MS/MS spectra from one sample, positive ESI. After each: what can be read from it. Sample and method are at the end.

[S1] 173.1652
173.1647,100.0 <precursor>
86.0962,21.1 <C5H12N+ (C4H9NO lost)>
156.1385,19.5 <C9H18NO+ (NH3 lost)>
103.1241,4.2
157.1398,2.0
100.0766,1.9 <C5H10NO+ (C4H11N lost)>
150.0168,1.2
105.9395,1.1
113.0969,1.0 <C7H13O+ (C2H8N2 lost)>
88.0770,1.0
131.1163,0.9
81.0646,0.9
143.9809,0.9
114.0901,0.7
111.0778,0.7
129.0563,0.7
85.9902,0.7
-> Likely formula C9H20N2O ([M+H]+, ion C9H21N2O+). A better scan would help confirm this. Retention 0.5 min.

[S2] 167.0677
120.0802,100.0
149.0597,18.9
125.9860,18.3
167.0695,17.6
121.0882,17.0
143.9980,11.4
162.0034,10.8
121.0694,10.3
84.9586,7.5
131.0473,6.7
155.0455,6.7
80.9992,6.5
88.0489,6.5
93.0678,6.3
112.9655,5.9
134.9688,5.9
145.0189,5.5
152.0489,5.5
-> Likely inorganic or metal-containing ion. A better scan would help confirm this. Retention 0.6 min.

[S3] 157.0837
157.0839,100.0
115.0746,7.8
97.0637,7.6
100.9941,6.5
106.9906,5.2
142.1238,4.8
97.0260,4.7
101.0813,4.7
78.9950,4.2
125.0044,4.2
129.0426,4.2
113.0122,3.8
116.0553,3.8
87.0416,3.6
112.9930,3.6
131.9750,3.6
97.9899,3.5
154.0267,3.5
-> Tentative composition C6H14NaO3+. This spectrum alone may not be enough to confirm it. Retention 0.6 min.

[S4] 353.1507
237.0652,100.0 <C14H9N2O2+>
219.0524,58.2 <C11H9NO4+•>
189.0450,26.6
307.1462,18.4
191.0590,16.4
173.0471,13.7 <C10H7NO2+•>
209.0644,12.6
312.8956,11.4
316.0832,11.1
154.0514,10.8
307.1004,10.8
336.1682,10.5
250.0863,9.9 <C16H12NO2+>
189.0677,9.4
192.0650,9.4 <C10H10NO3+>
178.0954,9.1
262.0775,9.1
165.0884,7.9
-> Likely formula C20H20N2O4 ([M+H]+, ion C20H21N2O4+). A better scan would help confirm this. Retention 0.7 min.
Structure candidates for C20H20N2O4 [M+H]+, most likely first: 11% CCOC(=O)CC1CC(C(=O)OCC)=C(c2ccccc2)C1(C#N)C#N | 89% something else

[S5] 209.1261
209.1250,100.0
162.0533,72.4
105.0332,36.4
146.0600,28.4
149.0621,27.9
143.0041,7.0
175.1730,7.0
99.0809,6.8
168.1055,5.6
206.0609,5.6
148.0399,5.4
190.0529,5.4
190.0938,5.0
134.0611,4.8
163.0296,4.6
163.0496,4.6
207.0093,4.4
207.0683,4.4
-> Composition C9H18N2NaO2+; not identified further. This ion alone may not settle the call. Retention 0.8 min.

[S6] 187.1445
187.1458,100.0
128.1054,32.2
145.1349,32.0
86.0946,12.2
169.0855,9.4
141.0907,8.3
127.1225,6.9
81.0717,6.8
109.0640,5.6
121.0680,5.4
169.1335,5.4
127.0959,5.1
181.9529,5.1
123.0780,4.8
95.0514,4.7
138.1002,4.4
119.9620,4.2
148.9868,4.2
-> Mass differences fit H2O to 169.1335, C2H2O to 145.1349, C2H4O2 to 127.1225. Fragments with one fitting formula: 127.1225 C7H15N2+. Retention 0.8 min.

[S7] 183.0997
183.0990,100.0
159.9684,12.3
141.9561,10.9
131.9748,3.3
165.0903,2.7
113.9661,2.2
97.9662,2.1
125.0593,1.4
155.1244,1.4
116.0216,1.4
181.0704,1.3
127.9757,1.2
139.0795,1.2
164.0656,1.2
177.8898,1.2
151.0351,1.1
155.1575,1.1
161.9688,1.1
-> Likely inorganic or metal-containing ion. Retention 0.9 min.

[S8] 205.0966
188.0702,100.0 <C11H10NO2+ (NH3 lost)>
146.0627,32.4
118.0637,16.0
205.0947,13.1
99.0827,11.2
144.0808,10.0 <C10H10N+ (CH3NO2 lost)>
187.0229,8.4
153.0285,7.6
134.0280,7.4
117.0557,6.7
121.0639,6.7 <C8H9O+ (C3H4N2O lost)>
137.1061,6.4
163.0320,6.4
184.0404,6.4
133.0279,6.2 <C8H5O2+ (C3H8N2 lost)>
182.0813,6.2
197.0125,6.2
105.0355,6.0
-> Likely formula C11H12N2O2 ([M+H]+, ion C11H13N2O2+). A better scan would help confirm this. Retention 0.9 min.
Structure candidates for C11H12N2O2 [M+H]+, most likely first: 26% Tryptophan, NC(Cc1c[nH]c2ccccc12)C(=O)O | 12% 2-(1H-indol-3-ylmethylamino)acetic acid, O=C(O)CNCc1c[nH]c2ccccc12 | 62% something else

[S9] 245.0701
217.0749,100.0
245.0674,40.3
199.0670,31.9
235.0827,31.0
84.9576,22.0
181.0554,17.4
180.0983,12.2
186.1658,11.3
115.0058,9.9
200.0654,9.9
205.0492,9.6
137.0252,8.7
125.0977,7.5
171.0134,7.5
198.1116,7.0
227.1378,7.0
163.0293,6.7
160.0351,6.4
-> Likely metal adduct ion. A better scan would help confirm this. Retention 0.9 min.

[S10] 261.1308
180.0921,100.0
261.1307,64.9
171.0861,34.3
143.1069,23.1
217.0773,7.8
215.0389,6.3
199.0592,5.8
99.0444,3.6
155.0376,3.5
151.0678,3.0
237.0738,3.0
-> Tentative composition C10H22NaO6+. This ion alone may not settle the call. Retention 1.0 min.

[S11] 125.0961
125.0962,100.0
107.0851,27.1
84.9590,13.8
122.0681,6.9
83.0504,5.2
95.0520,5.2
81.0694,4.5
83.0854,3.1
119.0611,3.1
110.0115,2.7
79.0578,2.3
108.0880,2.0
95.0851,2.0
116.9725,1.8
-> Composition C8H13O+; not identified further. A better scan would help confirm this. Retention 1.0 min.

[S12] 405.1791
245.0690,100.0 <C13H11NO4+•>
263.0804,91.2 <C16H11N2O2+>
217.0733,50.0 <C12H11NO3+•>
359.1737,28.3 <C23H23N2O2+ (CH2O2 lost)>
199.0655,19.0
235.0858,15.3 <C15H11N2O+>
264.0785,11.4 <C17H12O3+•>
181.0547,9.4
246.0704,6.5
247.0631,5.7
360.1786,5.5
218.0770,5.3
245.0397,5.3
273.0967,5.0
341.1630,4.8
230.1871,4.6
236.0838,3.6
161.1337,3.3
-> Tentative composition C24H25N2O4+. A better scan would help confirm this. Retention 1.0 min.

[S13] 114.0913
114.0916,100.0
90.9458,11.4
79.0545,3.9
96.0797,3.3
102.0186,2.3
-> Composition C6H12NO+; not identified further. Retention 1.0 min.

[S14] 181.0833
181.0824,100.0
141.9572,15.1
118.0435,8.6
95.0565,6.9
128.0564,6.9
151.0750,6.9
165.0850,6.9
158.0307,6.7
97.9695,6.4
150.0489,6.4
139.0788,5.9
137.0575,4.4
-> Composition C8H14NaO3+; not identified further. This ion alone may not settle the call. Retention 1.0 min.

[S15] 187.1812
187.1809,100.0 <precursor>
86.0962,20.6 <C5H12N+>
170.1541,13.9 <C10H20NO+ (NH3 lost)>
103.1222,3.5 <C5H15N2+ (C5H8O lost)>
114.0914,2.6 <C6H12NO+ (C4H11N lost)>
85.0661,2.3
181.9505,1.7
163.9429,1.4
175.0764,1.1
168.1019,1.1
127.0363,0.9
171.1542,0.9
131.9712,0.8
168.0653,0.8
81.0686,0.8
119.9734,0.7
124.0484,0.7
156.0615,0.7
-> Likely formula C10H22N2O ([M+H]+, ion C10H23N2O+). A better scan would help confirm this. Retention 1.1 min.
Structure candidates for C10H22N2O [M+H]+, most likely first: 12% C5:0 Cadaverine, CCCCC(=O)NCCCCCN (in silico) | 88% something else

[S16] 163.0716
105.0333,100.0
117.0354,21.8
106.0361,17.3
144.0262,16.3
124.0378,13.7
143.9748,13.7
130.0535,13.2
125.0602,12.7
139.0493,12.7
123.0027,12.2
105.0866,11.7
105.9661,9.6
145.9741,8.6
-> Fragments with one fitting formula: 125.0602 C7H9O2+. Retention 1.1 min.

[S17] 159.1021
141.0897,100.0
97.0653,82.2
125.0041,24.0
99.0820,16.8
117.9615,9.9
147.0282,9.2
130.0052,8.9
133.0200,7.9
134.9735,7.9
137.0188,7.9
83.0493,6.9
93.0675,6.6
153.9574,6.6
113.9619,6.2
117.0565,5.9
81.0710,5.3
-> Composition C8H15O3+; not identified further. A better scan would help confirm this. Retention 1.1 min.

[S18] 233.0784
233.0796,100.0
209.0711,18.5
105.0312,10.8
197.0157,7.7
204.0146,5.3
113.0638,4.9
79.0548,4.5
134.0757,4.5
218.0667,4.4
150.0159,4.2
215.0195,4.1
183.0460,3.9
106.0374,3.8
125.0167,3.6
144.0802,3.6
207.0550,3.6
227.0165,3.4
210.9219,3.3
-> Tentative composition C11H14NaO4+. A better scan would help confirm this. Retention 1.2 min.

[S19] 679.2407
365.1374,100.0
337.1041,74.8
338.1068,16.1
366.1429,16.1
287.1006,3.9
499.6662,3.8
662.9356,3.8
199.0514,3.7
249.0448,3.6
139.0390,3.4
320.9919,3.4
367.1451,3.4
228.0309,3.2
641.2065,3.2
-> Likely formula C35H34N8O5S ([M+H]+, ion C35H35N8O5S+). A better scan would help confirm this. Retention 1.4 min.
Structure candidates for C35H34N8O5S [M+H]+, most likely first: 22% [C-]#[N+]C(=Cc1cc2c(s1)-c1ccc(N(C)CCOC(=O)NCc3ccc(COc4nc(N)nc5nc[nH]c45)cc3)cc1C2(C)C)C(=O)OC | 8% COC(=O)C(C#N)=Cc1cc2c(s1)-c1ccc(N(C)CCOC(=O)NCc3ccc(COc4nc(N)nc5nc[nH]c45)cc3)cc1C2(C)C | 70% something else

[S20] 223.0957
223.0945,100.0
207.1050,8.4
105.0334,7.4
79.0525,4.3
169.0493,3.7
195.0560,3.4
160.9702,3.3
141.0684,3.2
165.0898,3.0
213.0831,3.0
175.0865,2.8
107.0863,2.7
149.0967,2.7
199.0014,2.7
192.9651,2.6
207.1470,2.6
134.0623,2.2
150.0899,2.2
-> Fragments with one fitting formula: 149.0967 C10H13O+, 107.0863 C8H11+. Retention 1.5 min.

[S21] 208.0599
162.0542,100.0 <C9H8NO2+ (CH2O2 lost)>
190.0493,42.9 <C10H8NO3+ (H2O lost)>
208.0623,16.3 <precursor>
144.0461,10.7
163.0607,10.4
172.0477,6.2
177.8175,6.1
161.0645,5.2
178.9992,5.2
134.0602,5.0 <C8H8NO+ (C2H2O3 lost)>
148.0871,4.6
175.9866,4.4
163.0059,4.1
198.0103,4.1
123.0137,3.8
148.0345,3.7
162.0001,3.7
163.0419,3.5
-> Likely formula C10H9NO4 ([M+H]+, ion C10H10NO4+). A better scan would help confirm this. Retention 1.6 min.

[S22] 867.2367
445.1102,100.0 <C20H22NaO10+>
446.1112,33.3
139.0389,16.0 <C7H7O3+>
576.1161,14.4
271.2505,13.1
344.3126,13.1
395.0269,11.8 <C7H16NaO17+>
653.1607,11.4 <C34H30NaO12+>
339.1035,10.8
439.0215,10.8
250.1498,9.8
493.0182,9.1
246.0296,8.5
471.5110,8.5
239.0592,8.2
291.0838,8.2 <C13H16NaO6+>
549.0973,8.2 <C26H22NaO12+>
567.1021,8.2
-> Tentative composition C40H44NaO20+. A better scan would help confirm this. Retention 1.6 min.

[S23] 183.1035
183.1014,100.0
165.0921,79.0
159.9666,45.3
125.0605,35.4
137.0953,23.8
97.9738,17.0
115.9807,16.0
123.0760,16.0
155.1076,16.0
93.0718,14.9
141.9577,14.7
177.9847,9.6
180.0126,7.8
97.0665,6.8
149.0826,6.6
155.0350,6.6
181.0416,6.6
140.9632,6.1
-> Mass differences fit H2O to 165.0921, CO to 155.1076. Fragments with one fitting formula: 125.0605 C7H9O2+. Retention 1.6 min.

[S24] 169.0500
169.0494,100.0 <precursor>
141.0552,44.6 <C7H9O3+ (CO lost)>
124.0743,13.0
126.0315,10.6 <C6H6O3+•>
109.0653,7.7
160.0580,6.4
111.0455,6.2
109.0265,6.1
136.0740,5.6
151.0741,4.8
81.0343,3.8 <C5H5O+ (C3H4O3 lost)>
97.0629,3.6
111.0078,3.3 <C5H3O3+ (C3H6O lost)>
142.0608,3.2
145.0174,3.2
110.0070,3.1
155.0388,3.0
135.9767,2.9
-> Likely formula C8H8O4 ([M+H]+, ion C8H9O4+). Retention 1.7 min.

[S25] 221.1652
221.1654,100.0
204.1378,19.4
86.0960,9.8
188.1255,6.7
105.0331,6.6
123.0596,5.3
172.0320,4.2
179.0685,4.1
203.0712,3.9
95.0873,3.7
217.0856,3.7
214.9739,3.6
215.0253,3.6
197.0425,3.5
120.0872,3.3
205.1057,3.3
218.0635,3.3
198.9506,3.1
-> Tentative composition C13H21N2O+. Retention 1.7 min.

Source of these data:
Organism: Homo sapiens
MS platform: maXis
Study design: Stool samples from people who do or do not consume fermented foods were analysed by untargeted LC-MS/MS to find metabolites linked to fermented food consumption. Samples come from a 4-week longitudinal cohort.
Material: feces
Project: Danone fermentation study
